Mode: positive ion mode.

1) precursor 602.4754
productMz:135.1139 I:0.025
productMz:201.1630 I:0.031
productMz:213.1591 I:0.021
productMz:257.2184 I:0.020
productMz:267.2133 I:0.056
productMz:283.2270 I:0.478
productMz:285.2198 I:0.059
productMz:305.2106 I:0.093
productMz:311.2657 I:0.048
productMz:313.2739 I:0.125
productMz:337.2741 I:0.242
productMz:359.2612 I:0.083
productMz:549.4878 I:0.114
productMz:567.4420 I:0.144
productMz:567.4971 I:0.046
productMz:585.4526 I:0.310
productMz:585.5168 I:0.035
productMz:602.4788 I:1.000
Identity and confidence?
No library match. Ranked ion formulas (unconfirmed): C35H65NNaO5+ (72% of fragment height). Eluted at 6.0 min.

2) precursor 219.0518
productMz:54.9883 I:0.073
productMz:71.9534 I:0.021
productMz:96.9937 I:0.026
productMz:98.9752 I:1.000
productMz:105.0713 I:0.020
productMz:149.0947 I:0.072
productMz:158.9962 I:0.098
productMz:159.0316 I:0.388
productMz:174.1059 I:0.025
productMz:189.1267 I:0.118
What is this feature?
Likely metal adduct ion. Estimated probability 0.60. Eluted at 1.1 min.

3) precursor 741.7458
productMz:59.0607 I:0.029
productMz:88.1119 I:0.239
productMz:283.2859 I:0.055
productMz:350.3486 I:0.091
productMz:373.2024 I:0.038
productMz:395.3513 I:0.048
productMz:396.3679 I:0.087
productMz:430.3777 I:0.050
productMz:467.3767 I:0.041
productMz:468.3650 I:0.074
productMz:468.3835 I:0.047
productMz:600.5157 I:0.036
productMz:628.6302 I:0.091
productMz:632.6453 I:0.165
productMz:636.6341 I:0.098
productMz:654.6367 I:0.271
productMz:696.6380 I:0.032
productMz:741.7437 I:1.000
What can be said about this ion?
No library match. Ranked ion formulas (unconfirmed): C46H97N2O4+ (47% of fragment height). Small ions: 88.1119 C5H14N+, 59.0607 C2H7N2+. Eluted at 8.4 min.

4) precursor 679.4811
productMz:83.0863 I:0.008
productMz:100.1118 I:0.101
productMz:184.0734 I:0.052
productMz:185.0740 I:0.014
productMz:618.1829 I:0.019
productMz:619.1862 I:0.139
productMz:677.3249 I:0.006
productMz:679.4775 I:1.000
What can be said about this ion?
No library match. No formula scored well. Small ions: 100.1118 C6H14N+, 83.0863 C6H11+. Eluted at 3.3 min.

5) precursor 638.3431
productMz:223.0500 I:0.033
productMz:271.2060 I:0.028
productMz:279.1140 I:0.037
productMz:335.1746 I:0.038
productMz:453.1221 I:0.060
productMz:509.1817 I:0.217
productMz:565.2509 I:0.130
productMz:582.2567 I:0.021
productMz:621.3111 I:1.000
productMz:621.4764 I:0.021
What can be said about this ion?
Ion formula probably C33H54NO7P2+. Estimated probability 0.59. Eluted at 6.0 min.
Ranked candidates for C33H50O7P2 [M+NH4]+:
  CC(C)(C)c1ccc(OP2OCC3(CO2)COP(=O)(Oc2ccc(C(C)(C)C)cc2C(C)(C)C)OC3)c(C(C)(C)C)c1 0.39
  something else 0.61
Peak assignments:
  621.3111 C33H51O7P2+ (NH3 lost)
  565.2509 C29H43O7P2+ (C4H11N lost)
  453.1221 C21H27O7P2+

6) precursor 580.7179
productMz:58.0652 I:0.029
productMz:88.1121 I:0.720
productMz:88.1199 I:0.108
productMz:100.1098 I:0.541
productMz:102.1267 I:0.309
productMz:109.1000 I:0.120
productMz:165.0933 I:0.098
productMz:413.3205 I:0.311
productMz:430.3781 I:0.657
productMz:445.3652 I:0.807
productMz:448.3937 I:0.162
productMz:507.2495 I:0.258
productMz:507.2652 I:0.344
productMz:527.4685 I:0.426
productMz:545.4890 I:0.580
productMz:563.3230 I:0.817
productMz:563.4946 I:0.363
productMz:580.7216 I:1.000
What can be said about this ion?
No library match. No formula scored well. Small ions: 102.1267 C6H16N+, 88.1121 C5H14N+. Eluted at 5.4 min.

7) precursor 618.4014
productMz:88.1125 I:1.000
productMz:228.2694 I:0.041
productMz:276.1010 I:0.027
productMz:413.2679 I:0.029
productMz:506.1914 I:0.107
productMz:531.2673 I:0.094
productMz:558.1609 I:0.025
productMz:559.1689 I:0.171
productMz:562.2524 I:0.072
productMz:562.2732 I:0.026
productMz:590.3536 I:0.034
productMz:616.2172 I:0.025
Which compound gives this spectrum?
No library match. Ranked ion formulas (unconfirmed): C35H56NO8+ (44% of fragment height). Small ions: 88.1125 C5H14N+. Eluted at 3.5 min.

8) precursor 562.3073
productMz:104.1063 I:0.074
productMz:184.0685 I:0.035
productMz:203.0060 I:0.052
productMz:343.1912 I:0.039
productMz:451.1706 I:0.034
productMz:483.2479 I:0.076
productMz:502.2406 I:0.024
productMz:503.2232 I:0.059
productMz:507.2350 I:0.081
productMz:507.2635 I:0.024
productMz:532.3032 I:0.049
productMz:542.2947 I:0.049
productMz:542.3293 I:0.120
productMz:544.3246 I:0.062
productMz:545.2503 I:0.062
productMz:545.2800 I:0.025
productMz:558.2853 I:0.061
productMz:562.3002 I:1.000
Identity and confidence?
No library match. No formula scored well. Neutral losses: NH3 to 545.2800. Small ions: 104.1063 C5H14NO+. Often a marker: 104.1063 (choline); isomers are possible. Eluted at 1.3 min.

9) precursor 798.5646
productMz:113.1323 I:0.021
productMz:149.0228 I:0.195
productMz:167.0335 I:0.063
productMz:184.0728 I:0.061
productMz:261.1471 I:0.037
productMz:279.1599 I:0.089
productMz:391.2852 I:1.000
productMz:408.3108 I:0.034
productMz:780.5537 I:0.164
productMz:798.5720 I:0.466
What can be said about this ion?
C44H81NO9P+; most likely C44H80NO9P as [M+H]+. No structure assigned. Class: Glycerophospholipids. This scan alone may not settle the call. Estimated probability 0.83. Eluted at 4.5 min.
Peak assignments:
  798.5720 C44H81NO9P+ (precursor)
  780.5537 C44H79NO8P+ (H2O lost)
  391.2852 C24H39O4+
  279.1599 C16H23O4+
  184.0728 C5H15NO4P+
  167.0335 C8H7O4+
  149.0228 C8H5O3+

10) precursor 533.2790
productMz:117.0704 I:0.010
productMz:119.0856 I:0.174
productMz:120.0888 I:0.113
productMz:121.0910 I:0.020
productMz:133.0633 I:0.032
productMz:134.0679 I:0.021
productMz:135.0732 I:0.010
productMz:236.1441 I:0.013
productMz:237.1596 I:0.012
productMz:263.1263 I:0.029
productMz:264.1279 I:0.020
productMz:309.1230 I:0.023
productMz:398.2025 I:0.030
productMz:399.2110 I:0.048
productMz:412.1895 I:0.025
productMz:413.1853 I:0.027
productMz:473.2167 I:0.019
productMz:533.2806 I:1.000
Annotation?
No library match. No formula scored well. Small ions: 119.0856 C9H11+, 117.0704 C9H9+. Eluted at 2.6 min.

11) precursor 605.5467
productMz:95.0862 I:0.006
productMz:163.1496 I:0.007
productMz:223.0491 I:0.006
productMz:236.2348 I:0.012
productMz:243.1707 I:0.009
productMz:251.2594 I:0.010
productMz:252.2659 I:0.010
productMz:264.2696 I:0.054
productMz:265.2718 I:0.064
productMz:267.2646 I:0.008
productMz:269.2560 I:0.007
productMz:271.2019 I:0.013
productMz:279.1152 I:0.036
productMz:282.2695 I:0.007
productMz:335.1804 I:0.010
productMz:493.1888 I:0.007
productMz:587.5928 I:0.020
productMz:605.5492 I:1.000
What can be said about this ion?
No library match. No formula scored well. Small ions: 95.0862 C7H11+. Eluted at 8.5 min.

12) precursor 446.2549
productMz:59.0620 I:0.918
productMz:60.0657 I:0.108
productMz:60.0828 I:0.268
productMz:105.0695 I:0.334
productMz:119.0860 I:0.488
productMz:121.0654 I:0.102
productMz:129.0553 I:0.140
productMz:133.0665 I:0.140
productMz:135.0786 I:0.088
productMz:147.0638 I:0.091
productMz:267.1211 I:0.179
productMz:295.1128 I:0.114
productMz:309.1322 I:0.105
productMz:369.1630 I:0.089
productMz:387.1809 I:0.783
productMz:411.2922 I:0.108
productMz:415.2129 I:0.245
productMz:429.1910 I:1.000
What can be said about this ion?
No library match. No formula scored well. Neutral losses: CH5N to 415.2129, C3H9N to 387.1809. Small ions: 129.0553 C6H9O3+, 121.0654 C8H9O+, 119.0860 C9H11+, 105.0695 C8H9+. Eluted at 0.5 min.

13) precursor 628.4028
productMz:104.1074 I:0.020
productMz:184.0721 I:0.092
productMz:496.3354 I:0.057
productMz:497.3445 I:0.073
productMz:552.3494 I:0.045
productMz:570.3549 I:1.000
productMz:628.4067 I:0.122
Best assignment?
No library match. Ranked ion formulas (unconfirmed): C40H54NO5+ (85% of fragment height). Eluted at 1.5 min.

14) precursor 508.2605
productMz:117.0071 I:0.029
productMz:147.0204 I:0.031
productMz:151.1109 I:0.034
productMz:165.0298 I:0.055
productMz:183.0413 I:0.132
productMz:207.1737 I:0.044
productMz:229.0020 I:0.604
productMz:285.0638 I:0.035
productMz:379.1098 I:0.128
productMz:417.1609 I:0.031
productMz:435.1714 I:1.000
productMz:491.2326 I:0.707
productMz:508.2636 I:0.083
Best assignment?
Ion formula probably C23H44NO7P2+. Estimated probability 0.57. Eluted at 1.8 min.
Peak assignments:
  508.2636 C23H44NO7P2+ (precursor)
  491.2326 C23H41O7P2+ (NH3 lost)
  435.1714 C19H33O7P2+ (C4H11N lost)
  379.1098 C15H25O7P2+
  229.0020 C5H11O6P2+
  207.1737 C14H23O+

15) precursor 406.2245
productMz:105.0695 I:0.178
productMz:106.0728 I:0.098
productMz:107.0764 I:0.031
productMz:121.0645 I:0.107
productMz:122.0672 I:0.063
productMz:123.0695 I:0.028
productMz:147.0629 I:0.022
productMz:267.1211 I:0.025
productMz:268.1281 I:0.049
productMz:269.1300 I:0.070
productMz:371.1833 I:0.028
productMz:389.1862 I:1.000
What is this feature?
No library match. No formula scored well. Small ions: 105.0695 C8H9+. Eluted at 0.5 min.

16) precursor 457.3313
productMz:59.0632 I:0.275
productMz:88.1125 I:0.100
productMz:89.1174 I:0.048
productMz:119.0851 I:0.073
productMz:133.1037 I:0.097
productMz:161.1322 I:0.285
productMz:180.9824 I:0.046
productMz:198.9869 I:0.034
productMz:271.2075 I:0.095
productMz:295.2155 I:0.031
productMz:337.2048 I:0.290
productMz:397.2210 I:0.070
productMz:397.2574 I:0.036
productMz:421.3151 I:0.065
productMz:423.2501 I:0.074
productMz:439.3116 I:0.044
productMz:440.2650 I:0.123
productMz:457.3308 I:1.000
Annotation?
Ion formula probably C29H45O4+. Another ion of the same compound would help confirm this. Eluted at 1.0 min.

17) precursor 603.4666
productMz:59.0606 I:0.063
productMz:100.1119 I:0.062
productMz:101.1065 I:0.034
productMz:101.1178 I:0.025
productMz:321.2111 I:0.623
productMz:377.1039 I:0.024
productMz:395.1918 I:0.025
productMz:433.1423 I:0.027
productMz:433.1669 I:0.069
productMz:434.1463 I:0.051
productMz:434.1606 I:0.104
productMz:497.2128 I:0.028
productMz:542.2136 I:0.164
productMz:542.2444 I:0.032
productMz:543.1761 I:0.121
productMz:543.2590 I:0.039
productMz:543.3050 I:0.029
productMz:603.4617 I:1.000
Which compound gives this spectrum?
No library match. No formula scored well. Small ions: 101.1065 C5H13N2+, 100.1119 C6H14N+, 59.0606 C2H7N2+. Eluted at 2.5 min.

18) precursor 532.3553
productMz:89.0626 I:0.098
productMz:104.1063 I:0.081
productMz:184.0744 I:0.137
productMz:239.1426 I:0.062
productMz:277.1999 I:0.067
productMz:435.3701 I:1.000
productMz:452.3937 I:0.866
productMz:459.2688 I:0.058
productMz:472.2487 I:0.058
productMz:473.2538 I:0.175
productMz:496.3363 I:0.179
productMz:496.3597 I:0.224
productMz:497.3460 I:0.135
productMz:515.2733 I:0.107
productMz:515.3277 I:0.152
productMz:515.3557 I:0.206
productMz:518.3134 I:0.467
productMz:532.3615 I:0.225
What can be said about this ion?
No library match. No formula scored well. Neutral losses: NH3 to 515.3277. Small ions: 104.1063 C5H14NO+. Eluted at 1.5 min.

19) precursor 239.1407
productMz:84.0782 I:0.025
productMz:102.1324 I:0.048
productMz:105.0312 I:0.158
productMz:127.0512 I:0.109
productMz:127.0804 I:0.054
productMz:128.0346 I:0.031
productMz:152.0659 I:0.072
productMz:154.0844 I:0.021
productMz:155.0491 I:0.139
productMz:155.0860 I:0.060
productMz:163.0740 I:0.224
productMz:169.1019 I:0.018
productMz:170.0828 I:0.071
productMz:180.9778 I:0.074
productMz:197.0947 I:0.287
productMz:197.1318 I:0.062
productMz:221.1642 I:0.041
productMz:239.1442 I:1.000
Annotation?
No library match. No formula scored well. Small ions: 169.1019 C13H13+, 128.0346 C5H6NO3+. Eluted at 5.1 min.

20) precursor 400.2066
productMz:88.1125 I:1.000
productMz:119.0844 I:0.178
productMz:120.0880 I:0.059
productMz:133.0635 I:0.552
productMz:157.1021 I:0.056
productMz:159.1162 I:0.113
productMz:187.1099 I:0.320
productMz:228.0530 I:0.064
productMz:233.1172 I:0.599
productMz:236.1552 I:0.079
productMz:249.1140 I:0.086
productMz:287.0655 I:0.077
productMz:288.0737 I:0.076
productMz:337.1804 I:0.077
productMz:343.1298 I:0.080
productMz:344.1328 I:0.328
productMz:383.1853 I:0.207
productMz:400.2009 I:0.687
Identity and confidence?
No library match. Ranked ion formulas (unconfirmed): C22H30N3O2S+ (60% of fragment height). Small ions: 159.1162 C12H15+, 157.1021 C12H13+, 88.1125 C5H14N+. Eluted at 0.9 min.

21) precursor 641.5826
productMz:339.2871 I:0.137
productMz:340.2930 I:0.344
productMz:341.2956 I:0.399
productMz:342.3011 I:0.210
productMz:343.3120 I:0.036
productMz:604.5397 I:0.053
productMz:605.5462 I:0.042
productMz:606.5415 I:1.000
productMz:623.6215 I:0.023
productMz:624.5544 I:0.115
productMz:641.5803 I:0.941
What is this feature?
Composition C38H77N2O5+; not identified further. Another ion of the same compound would help confirm this. Eluted at 8.0 min.

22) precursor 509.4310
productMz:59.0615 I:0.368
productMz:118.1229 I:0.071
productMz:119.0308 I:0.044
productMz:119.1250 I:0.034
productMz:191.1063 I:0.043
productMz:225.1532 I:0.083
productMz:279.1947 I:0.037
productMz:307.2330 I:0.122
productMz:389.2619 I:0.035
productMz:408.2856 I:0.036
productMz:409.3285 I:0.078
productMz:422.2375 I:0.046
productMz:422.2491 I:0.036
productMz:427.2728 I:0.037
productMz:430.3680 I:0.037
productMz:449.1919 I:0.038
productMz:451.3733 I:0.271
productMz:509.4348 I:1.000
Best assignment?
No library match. No formula scored well. Small ions: 118.1229 C6H16NO+. Eluted at 5.6 min.

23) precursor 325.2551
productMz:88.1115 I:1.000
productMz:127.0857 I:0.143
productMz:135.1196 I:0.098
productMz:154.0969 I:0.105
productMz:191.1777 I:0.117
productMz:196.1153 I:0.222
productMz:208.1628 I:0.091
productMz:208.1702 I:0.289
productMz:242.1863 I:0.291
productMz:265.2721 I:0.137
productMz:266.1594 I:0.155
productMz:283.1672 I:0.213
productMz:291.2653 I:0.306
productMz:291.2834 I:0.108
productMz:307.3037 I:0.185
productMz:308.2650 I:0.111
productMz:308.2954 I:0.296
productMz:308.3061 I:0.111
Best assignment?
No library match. No formula scored well. Neutral losses: H2S to 291.2653. Small ions: 88.1115 C5H14N+. Eluted at 2.9 min.

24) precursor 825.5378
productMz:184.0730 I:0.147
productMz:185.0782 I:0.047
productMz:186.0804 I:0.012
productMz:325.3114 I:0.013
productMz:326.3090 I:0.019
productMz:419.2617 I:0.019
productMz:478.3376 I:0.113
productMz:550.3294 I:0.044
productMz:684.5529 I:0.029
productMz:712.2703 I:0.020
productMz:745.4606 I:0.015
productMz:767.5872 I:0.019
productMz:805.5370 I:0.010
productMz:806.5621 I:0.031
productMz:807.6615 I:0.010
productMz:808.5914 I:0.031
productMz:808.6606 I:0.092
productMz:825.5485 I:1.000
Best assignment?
A weak lead: PS 38:6, C44H74NO10P, [M+NH4]+. Eluted at 6.2 min.

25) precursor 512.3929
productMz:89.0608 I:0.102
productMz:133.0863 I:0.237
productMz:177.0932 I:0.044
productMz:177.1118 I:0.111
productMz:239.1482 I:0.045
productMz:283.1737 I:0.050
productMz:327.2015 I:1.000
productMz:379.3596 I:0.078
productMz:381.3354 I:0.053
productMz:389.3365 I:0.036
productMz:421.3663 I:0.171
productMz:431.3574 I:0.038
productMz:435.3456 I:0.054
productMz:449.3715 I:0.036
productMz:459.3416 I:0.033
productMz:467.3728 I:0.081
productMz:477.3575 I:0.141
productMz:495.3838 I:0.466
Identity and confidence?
Ion formula probably C29H54NO6+. This scan alone may not settle the call. Eluted at 3.9 min.

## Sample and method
Sample origin: Rattus norvegicus
Sample: material: plasma; strain: low responder to training (LRT); time: 106 week of age; sex: Female; method: RP LC-QTOF; treatment: untrained control
Dataset: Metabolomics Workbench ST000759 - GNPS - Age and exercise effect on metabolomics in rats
Tags: Metabolomics Workbench, ST000759, MS analysis
